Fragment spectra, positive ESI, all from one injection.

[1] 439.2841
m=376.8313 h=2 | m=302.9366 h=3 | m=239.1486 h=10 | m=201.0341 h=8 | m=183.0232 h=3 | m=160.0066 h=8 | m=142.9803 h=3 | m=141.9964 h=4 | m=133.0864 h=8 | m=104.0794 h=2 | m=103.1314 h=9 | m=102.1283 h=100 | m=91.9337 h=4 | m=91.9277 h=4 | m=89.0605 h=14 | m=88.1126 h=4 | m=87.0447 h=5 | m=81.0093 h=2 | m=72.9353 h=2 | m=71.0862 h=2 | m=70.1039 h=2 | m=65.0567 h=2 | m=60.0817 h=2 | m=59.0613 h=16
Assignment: Tentative composition C23H44KO5+. This ion alone may not settle the call. Much of the strong signal is not assigned to this ion. RT = 6.3 min

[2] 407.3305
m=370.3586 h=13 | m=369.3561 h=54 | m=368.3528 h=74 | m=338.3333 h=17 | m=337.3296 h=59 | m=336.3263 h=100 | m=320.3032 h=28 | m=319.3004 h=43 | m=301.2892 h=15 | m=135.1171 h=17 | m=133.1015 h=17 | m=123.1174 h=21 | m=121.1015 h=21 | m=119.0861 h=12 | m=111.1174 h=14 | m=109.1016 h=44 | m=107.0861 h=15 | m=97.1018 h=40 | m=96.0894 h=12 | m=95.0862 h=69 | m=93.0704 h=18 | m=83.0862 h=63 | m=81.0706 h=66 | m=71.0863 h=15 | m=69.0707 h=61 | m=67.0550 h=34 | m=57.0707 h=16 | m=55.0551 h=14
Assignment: Small ions: 135.1171 C10H15+, 133.1015 C10H13+, 123.1174 C9H15+, 121.1015 C9H13+, 119.0861 C9H11+, 111.1174 C8H15+, 109.1016 C8H13+, 107.0861 C8H11+, 97.1018 C7H13+, 95.0862 C7H11+, 93.0704 C7H9+, 83.0862 C6H11+, 81.0706 C6H9+, 71.0863 C5H11+, 69.0707 C5H9+, 67.0550 C5H7+, 57.0707 C4H9+, 55.0551 C4H7+. RT = 6.2 min

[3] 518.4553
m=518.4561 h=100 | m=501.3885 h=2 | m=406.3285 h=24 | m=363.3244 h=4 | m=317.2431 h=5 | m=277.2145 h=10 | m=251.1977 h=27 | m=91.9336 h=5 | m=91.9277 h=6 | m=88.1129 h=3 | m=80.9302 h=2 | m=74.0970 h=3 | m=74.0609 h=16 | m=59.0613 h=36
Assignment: Small ions: 88.1129 C5H14N+, 74.0970 C4H12N+, 74.0609 C3H8NO+, 59.0613 C2H7N2+. RT = 6.2 min

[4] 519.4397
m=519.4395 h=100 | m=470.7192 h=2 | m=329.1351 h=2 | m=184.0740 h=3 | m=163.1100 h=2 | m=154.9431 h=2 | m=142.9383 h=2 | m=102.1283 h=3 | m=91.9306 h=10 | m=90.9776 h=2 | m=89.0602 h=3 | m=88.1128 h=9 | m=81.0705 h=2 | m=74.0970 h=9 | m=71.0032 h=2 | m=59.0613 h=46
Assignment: Composition C31H60NaO4+; not identified further. This ion alone may not settle the call. RT = 6.4 min

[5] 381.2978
m=381.2981 h=100 C21H42NaO4+ precursor | m=331.2387 h=11 | m=296.2668 h=11 | m=295.2641 h=39 | m=264.2408 h=15 | m=263.2371 h=56 | m=246.2311 h=9 | m=245.2261 h=37 | m=175.1481 h=6 C13H19+ | m=161.1327 h=12 C12H17+ | m=149.1326 h=10 C11H17+ | m=147.1172 h=13 C11H15+ | m=135.1170 h=13 C10H15+ | m=133.1019 h=16 C10H13+ | m=123.1174 h=5 C9H15+ | m=121.1016 h=13 C9H13+ | m=119.0859 h=10 C9H11+ | m=109.1018 h=21 C8H13+ | m=102.1281 h=13 | m=97.1019 h=21 C7H13+ | m=95.0862 h=28 C7H11+ | m=91.9326 h=10 | m=88.1125 h=13 | m=87.0447 h=9 C4H7O2+ | m=83.0863 h=25 C6H11+ | m=81.0708 h=27 C6H9+ | m=69.0708 h=28 C5H9+ | m=67.0552 h=17 C5H7+
Assignment: Likely formula C21H42O4 ([M+Na]+, ion C21H42NaO4+). RT = 6.4 min

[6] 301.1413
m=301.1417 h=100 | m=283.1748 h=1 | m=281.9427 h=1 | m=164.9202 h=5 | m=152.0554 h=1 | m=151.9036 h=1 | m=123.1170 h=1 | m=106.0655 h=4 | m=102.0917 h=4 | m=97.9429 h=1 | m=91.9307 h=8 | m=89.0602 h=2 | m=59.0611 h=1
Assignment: Small ions: 123.1170 C9H15+, 106.0655 C7H8N+, 89.0602 C4H9O2+, 59.0611 C2H7N2+. Possible markers: 89.0602 (polyethylene glycol unit). RT = 6.2 min

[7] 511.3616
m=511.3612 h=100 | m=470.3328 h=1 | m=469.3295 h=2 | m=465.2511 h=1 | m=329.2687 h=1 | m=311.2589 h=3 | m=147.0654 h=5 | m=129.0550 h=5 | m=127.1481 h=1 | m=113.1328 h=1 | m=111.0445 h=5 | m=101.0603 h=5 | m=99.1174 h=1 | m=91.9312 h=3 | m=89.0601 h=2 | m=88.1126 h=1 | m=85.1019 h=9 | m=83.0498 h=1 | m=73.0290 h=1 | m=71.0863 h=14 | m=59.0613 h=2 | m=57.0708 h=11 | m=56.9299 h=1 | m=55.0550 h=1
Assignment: Tentative formulas, best first: C29H51O7+ (score 0.46, explains 82%). Small ions: 113.1328 C8H17+, 99.1174 C7H15+, 89.0601 C4H9O2+, 85.1019 C6H13+, 71.0863 C5H11+, 59.0613 C2H7N2+, 57.0708 C4H9+, 55.0550 C4H7+. RT = 6.4 min

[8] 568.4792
m=552.4583 h=3 | m=551.4528 h=39 C30H63O8+ | m=507.1143 h=3 | m=416.3441 h=4 | m=373.1430 h=3 | m=351.1483 h=2 | m=327.2013 h=11 C14H31O8+ | m=313.3110 h=4 | m=189.1645 h=3 | m=177.1124 h=15 | m=133.0863 h=39 | m=117.0915 h=4 C6H13O2+ | m=111.1172 h=4 | m=102.1281 h=4 | m=97.1014 h=3 | m=89.0604 h=100 | m=88.1126 h=4 | m=87.0446 h=3 | m=85.1020 h=17 C6H13+ | m=73.0656 h=5 C4H9O+ | m=73.0292 h=10 C3H5O2+ | m=71.0864 h=27 C5H11+ | m=69.0708 h=4 C5H9+ | m=59.0612 h=47 | m=57.0708 h=19 C4H9+
Assignment: Tentatively CCCCCCCCCCCCCCCCOCCOCCOCCOCCOCCOCCOCCO or a related isomer (C30H62O8, [M+NH4]+). RT = 6.1 min.
Structure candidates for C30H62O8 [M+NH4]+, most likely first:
  CCCCCCCCCCCCCCCCOCCOCCOCCOCCOCCOCCOCCO 60%
  none of these 40%

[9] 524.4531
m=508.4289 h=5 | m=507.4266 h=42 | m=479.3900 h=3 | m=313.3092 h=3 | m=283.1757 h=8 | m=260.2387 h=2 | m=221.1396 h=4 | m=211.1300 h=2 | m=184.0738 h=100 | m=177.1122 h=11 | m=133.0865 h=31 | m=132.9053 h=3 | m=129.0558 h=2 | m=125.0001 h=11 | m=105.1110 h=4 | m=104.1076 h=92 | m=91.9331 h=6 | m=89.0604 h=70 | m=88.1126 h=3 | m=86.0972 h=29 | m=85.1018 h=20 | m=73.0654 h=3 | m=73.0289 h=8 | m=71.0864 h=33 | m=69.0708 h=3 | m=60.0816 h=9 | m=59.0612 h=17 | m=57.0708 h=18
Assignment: Losses from the precursor: NH3 to 507.4266. Small ions: 104.1076 C5H14NO+, 89.0604 C4H9O2+, 86.0972 C5H12N+, 85.1018 C6H13+, 73.0289 C3H5O2+, 71.0864 C5H11+, 60.0816 C3H10N+, 59.0612 C2H7N2+, 57.0708 C4H9+. Possible markers: 104.1076 (choline), 89.0604 (polyethylene glycol unit). RT = 6.3 min

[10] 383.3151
m=383.3159 h=100 C23H43O4+ precursor | m=343.2603 h=3 | m=338.3433 h=5 | m=327.9661 h=4 | m=315.7233 h=4 | m=234.0880 h=3 | m=223.0419 h=4 | m=175.1337 h=3 C9H19O3+ | m=155.1433 h=51 C10H19O+ | m=137.1329 h=8 C10H17+ | m=128.8829 h=3 | m=109.1015 h=6 C8H13+ | m=103.0758 h=44 C5H11O2+ | m=97.1015 h=5 C7H13+ | m=95.0862 h=50 C7H11+ | m=91.9332 h=25 | m=91.9270 h=7 | m=88.1125 h=5 | m=87.0447 h=15 C4H7O2+ | m=85.1018 h=43 C6H13+ | m=83.0860 h=5 C6H11+ | m=81.0706 h=52 C6H9+ | m=71.0863 h=72 C5H11+ | m=69.0706 h=13 C5H9+ | m=67.0550 h=12 C5H7+ | m=59.0611 h=17 | m=59.0500 h=5 C3H7O+ | m=57.0708 h=36 C4H9+
Assignment: Tentative composition C23H43O4+. RT = 6.4 min

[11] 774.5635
m=774.5589 h=15 C42H81NO9P+ precursor | m=531.7890 h=4 | m=319.8182 h=4 | m=227.0972 h=3 | m=185.0772 h=3 | m=184.0736 h=100 | m=124.9999 h=12 C2H6O4P+ | m=91.9350 h=7 | m=91.9288 h=20 | m=86.0970 h=19 C5H12N+ | m=73.0293 h=5 C3H5O2+ | m=61.8857 h=2 | m=59.0612 h=7
Assignment: Likely the lipid PC 34:2;O (C42H80NO9P, [M+H]+). RT = 6.4 min

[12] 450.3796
m=416.3458 h=10 | m=415.3419 h=54 C24H47O5+ | m=405.3565 h=1 | m=342.3075 h=7 | m=341.3054 h=35 C21H41O3+ | m=267.2679 h=4 | m=149.0808 h=2 | m=131.0707 h=8 C6H11O3+ | m=123.1176 h=4 | m=111.1172 h=3 | m=109.1016 h=6 C8H13+ | m=97.1017 h=5 C7H13+ | m=95.0861 h=11 C7H11+ | m=91.9311 h=2 | m=89.0603 h=2 | m=85.1019 h=10 C6H13+ | m=83.0861 h=5 C6H11+ | m=81.0706 h=9 C6H9+ | m=75.0448 h=17 C3H7O2+ | m=71.0863 h=15 C5H11+ | m=69.0705 h=4 | m=67.0548 h=2 | m=60.0817 h=3 | m=60.0646 h=4 | m=60.0583 h=2 | m=59.0612 h=100 | m=57.0707 h=11 C4H9+ | m=57.0344 h=11 C3H5O+
Assignment: Tentative composition C24H52NO6+. RT = 6.2 min.
Structure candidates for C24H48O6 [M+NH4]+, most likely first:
  3-(2,3-Dihydroxypropoxy)-2-hydroxypropyl stearate, CCCCCCCCCCCCCCCCCC(=O)OCC(O)COCC(O)CO 33%
  CCCCCCCCCCCCCCCCCC(=O)OC(CO)COCC(O)CO 4%
  CC(C)CCCCCCCCCCCCCCC(=O)OCC(O)COCC(O)CO 3%
  none of these 60%

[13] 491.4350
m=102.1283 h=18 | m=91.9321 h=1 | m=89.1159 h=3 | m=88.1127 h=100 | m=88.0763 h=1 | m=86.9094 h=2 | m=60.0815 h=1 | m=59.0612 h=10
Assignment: Tentative formulas, best first: C34H55N2+ (score 0.68, explains 77%). If C34H55N2+: fragment formulas: 102.1283 C6H16N+, 88.1127 C5H14N+, 59.0612 C2H7N2+. RT = 6.1 min

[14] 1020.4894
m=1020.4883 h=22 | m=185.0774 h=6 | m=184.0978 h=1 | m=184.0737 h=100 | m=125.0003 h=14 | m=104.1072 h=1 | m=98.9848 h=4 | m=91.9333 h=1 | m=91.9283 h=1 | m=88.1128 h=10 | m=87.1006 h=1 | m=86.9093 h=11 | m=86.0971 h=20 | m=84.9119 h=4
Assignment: Small ions: 88.1128 C5H14N+, 86.0971 C5H12N+. RT = 6.5 min

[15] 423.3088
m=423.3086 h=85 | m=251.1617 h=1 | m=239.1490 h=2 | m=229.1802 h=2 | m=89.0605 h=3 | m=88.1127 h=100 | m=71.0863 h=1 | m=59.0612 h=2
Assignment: Composition C23H44NaO5+; not identified further. This ion alone may not settle the call. Much of the strong signal is not assigned to this ion. RT = 6.3 min

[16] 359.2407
m=359.2406 h=100 C17H36NaO6+ precursor | m=341.3058 h=9 | m=299.2665 h=2 | m=297.8140 h=1 | m=267.2674 h=3 | m=202.8441 h=2 | m=164.9208 h=2 | m=109.1017 h=3 C8H13+ | m=97.1015 h=5 C7H13+ | m=95.0859 h=7 C7H11+ | m=92.0130 h=1 | m=91.9309 h=4 | m=85.1017 h=6 C6H13+ | m=81.0704 h=3 C6H9+ | m=71.0863 h=12 C5H11+ | m=69.0705 h=2 C5H9+ | m=69.0313 h=1 C2H6NaO+ | m=67.0548 h=2 C5H7+ | m=59.0612 h=3 | m=57.0706 h=7 C4H9+
Assignment: Likely formula C17H36O6 ([M+Na]+, ion C17H36NaO6+). Likely class: Organooxygen compounds. This ion alone may not settle the call. RT = 6.4 min

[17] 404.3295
m=369.3558 h=14 | m=368.3527 h=78 C23H46NO2+ | m=337.3301 h=18 | m=336.3264 h=100 C22H42NO+ | m=320.3031 h=7 | m=319.3000 h=42 | m=301.2894 h=17 | m=161.1328 h=7 C12H17+ | m=147.1171 h=7 C11H15+ | m=135.1172 h=12 C10H15+ | m=133.1015 h=10 C10H13+ | m=123.1173 h=13 C9H15+ | m=121.1016 h=14 C9H13+ | m=119.0862 h=7 C9H11+ | m=111.1173 h=10 C8H15+ | m=109.1017 h=25 C8H13+ | m=107.0859 h=10 C8H11+ | m=100.0762 h=8 C5H10NO+ | m=97.1018 h=31 C7H13+ | m=95.0862 h=42 C7H11+ | m=93.0706 h=9 C7H9+ | m=83.0863 h=42 C6H11+ | m=81.0706 h=39 C6H9+ | m=71.0863 h=10 C5H11+ | m=69.0707 h=41 C5H9+ | m=67.0551 h=21 C5H7+ | m=57.0708 h=10 C4H9+ | m=55.0552 h=10 C4H7+
Assignment: Tentative composition C23H47ClNO2+. RT = 6.2 min

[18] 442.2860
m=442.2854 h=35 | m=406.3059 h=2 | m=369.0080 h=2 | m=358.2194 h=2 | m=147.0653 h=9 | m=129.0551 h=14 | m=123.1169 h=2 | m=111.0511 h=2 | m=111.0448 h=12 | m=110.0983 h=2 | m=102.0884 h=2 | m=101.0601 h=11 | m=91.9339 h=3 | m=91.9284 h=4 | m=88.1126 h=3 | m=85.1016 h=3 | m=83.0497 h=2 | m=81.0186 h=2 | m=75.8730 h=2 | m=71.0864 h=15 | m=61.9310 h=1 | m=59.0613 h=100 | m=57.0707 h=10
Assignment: Small ions: 71.0864 C5H11+, 59.0613 C2H7N2+, 57.0707 C4H9+. RT = 6.1 min

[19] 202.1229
m=202.1229 h=100 C13H16NO+ precursor | m=175.0951 h=3 | m=174.0916 h=40 C11H12NO+ | m=173.0839 h=1 | m=145.0883 h=1 | m=102.0921 h=1 | m=91.9303 h=1
Assignment: [M+H]+ of C13H15NO; best candidate, uncertain: 6-ethoxy-2,4-dimethylquinoline, CCOc1ccc2nc(C)cc(C)c2c1. RT = 6.3 min.
Structure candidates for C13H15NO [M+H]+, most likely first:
  6-ethoxy-2,4-dimethylquinoline, CCOc1ccc2nc(C)cc(C)c2c1 67%
  none of these 33%

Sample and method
Species: Homo sapiens
Instrument: Q-Exactive
Preparation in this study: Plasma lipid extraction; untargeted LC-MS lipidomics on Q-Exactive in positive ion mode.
Method: positive mode LC-MS, Q-Exactive
Clinical group: early-stage lung cancer
Material: plasma
Dataset: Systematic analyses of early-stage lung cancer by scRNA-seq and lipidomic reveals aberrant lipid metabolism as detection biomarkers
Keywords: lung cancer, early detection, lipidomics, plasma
